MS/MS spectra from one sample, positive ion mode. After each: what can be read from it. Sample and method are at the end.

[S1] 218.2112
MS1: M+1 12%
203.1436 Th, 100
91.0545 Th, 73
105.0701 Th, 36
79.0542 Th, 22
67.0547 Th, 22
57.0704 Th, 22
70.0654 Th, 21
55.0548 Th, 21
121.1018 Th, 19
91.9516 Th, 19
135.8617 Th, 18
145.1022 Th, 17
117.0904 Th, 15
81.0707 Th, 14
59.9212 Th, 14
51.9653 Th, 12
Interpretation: Assigned ions: 117.0904 C6H13O2+, 81.0707 C6H9+, 79.0542 C6H7+, 67.0547 C5H7+, 57.0704 C4H9+, 55.0548 C4H7+. The ion is C12H28NO2+. Retention 4.9 min. Energy setting: 53.

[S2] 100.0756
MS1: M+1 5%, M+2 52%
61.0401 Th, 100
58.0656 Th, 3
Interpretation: Ion formula probably C5H10NO+. Some main peaks are unassigned, so the spectrum may be mixed. Retention 4.9 min. Energy setting: 53.

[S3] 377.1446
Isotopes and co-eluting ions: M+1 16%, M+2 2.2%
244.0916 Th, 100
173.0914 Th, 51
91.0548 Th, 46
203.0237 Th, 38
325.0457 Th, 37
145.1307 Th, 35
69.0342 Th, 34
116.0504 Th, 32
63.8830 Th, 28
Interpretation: The ion is C17H21N4O6+. A better scan would help confirm this. Retention 5.4 min. Energy setting: 53.

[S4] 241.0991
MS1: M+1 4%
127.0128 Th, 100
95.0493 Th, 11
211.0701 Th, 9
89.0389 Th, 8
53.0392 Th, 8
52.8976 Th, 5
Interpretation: No confident formula. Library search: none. Retention 4.8 min. Energy setting: 53.

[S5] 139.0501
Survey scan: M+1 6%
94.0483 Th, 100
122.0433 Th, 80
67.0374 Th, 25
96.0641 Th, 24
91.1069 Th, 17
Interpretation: C6H7N2O2+; most likely C6H6N2O2 as [M+H]+. No structure assigned. Some main peaks are unassigned, so the spectrum may be mixed. Retention 4.7 min. Energy setting: 53.

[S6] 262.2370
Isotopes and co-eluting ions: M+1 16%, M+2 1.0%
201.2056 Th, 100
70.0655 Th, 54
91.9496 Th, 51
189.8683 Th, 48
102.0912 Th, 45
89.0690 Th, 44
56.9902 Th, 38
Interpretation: Ion formula probably C14H32NO3+. A better scan would help confirm this. Some main peaks are unassigned, so the spectrum may be mixed. Retention 4.9 min. Energy setting: 53.

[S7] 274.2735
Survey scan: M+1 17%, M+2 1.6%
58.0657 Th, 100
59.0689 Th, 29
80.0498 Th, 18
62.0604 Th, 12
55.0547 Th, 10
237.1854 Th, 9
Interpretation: Assigned ions: 62.0604 C2H8NO+, 58.0657 C3H8N+, 55.0547 C4H7+. C16H36NO2+; most likely C16H35NO2 as [M+H]+. No structure assigned. Retention 4.7 min. Energy setting: 53.
Possible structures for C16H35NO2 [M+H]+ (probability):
2-hydroxy-N,N-dimethyltetradecan-1-amine oxide, CCCCCCCCCCCCC(O)C[N+](C)(C)[O-]: 11%
14-hydroxy-N,N-dimethyltetradecan-1-amine oxide, C[N+](C)([O-])CCCCCCCCCCCCCCO: 10%
something else: 79%

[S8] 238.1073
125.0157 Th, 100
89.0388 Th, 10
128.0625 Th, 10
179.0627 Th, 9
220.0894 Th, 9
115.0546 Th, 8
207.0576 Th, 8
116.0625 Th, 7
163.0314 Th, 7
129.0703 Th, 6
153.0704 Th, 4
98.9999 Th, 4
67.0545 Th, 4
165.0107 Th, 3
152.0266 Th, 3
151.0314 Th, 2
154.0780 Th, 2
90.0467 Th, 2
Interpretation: No confident formula. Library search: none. The spectrum may be mixed. Retention 4.8 min. Energy setting: 53.

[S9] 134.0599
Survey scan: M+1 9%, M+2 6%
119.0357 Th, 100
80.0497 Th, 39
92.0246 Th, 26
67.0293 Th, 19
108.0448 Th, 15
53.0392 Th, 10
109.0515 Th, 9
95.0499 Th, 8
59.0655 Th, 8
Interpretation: Fragments: 108.0448 C6H6NO+, 95.0499 C6H7O+, 80.0497 C5H6N+, 53.0392 C4H5+. Ion formula probably C8H8NO+. Retention 4.8 min. Energy setting: 53.

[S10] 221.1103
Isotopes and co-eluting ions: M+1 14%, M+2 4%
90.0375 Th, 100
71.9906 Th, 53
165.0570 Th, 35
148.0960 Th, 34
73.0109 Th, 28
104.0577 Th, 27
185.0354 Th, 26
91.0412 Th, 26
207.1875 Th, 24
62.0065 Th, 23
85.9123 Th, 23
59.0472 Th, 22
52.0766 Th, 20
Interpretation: Peaks explained: 90.0375 C3H8NS+, 73.0109 C3H5S+, 71.9906 C2H2NS+, 62.0065 CH4NS+. Tentatively Xylazine, Cc1cccc(C)c1NC1=NCCCS1 (C12H16N2S, [M+H]+). Retention 4.8 min. Energy setting: 53.

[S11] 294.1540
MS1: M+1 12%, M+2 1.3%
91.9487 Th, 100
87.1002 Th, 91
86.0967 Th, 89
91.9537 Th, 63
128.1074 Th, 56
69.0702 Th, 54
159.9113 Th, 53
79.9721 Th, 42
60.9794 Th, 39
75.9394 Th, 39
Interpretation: Ion formula probably C12H24NO7+. A better scan would help confirm this. Some main peaks are unassigned, so the spectrum may be mixed. Retention 5.7 min. Energy setting: 53.

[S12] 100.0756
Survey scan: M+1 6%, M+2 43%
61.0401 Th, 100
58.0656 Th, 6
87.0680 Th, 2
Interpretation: The ion is C5H10NO+. A better scan would help confirm this. Some main peaks are unassigned, so the spectrum may be mixed. Retention 5.7 min. Energy setting: 53.

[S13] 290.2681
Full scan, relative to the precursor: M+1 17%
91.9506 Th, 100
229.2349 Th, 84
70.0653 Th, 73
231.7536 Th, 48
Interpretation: Ion formula probably C16H36NO3+. A better scan would help confirm this. Some main peaks are unassigned, so the spectrum may be mixed. Retention 4.6 min. Energy setting: 53.

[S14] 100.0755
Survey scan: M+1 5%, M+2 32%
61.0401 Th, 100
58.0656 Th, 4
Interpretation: Ion formula probably C5H10NO+. Some main peaks are unassigned, so the spectrum may be mixed. Retention 5.3 min. Energy setting: 53.

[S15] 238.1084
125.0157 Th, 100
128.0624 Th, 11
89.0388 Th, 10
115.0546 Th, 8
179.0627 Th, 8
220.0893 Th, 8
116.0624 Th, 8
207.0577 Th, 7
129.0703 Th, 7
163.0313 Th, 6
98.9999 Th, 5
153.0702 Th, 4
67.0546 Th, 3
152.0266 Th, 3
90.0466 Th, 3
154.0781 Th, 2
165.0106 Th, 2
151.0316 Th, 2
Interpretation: Ion formula probably C12H17N2OS+. The selected precursor is its M+1 isotope peak. The spectrum may be mixed. Retention 4.7 min. Energy setting: 53.

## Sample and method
Species: Rattus norvegicus
Acquired on: Thermo Q Exactive Orbitrap
Dose: 15 mg/kg/day
Health: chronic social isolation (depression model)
Treatment: fluoxetine
Material: serum
Time: 3 weeks treatment
This injection: group: Chronic social isolation
Dataset: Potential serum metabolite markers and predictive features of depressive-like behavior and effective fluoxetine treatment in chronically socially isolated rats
